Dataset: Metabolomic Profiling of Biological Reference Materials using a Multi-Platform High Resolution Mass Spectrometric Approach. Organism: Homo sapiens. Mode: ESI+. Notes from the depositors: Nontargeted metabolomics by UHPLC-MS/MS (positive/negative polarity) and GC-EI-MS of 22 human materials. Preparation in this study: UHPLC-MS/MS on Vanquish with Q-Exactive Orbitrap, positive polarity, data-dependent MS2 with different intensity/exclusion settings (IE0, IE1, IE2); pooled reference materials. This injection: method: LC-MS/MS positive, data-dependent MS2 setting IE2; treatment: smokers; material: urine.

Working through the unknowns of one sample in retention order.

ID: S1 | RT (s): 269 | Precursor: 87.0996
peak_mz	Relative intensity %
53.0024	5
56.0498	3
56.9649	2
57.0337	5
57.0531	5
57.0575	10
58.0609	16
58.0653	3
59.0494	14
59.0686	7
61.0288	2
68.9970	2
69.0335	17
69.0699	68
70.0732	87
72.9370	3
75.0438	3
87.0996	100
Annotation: Mass differences fit NH3 to 70.0732. Composition C5H12N+; not identified further. What was isolated is the M+1 isotope of that ion.

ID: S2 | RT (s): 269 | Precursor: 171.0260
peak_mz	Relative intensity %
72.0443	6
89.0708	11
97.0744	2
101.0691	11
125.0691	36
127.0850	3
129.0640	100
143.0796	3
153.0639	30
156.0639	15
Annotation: Tentative composition C5H8NaO5+. Another ion of the same compound would help confirm this. Much of the strong signal is not assigned to this ion.

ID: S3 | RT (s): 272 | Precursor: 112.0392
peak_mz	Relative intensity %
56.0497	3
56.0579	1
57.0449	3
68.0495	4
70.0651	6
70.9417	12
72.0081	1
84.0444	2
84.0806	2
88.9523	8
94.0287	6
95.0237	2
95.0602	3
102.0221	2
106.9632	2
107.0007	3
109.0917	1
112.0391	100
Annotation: Mass differences fit H2O to 94.0287, CO to 84.0444, CO2 to 68.0495. Main product ions: 94.0287 C5H4NO+, 84.0444 C4H6NO+, 68.0495 C4H6N+, 56.0497 C3H6N+. C5H6NO2+; most likely C5H5NO2 as [M+H]+. No structure assigned.
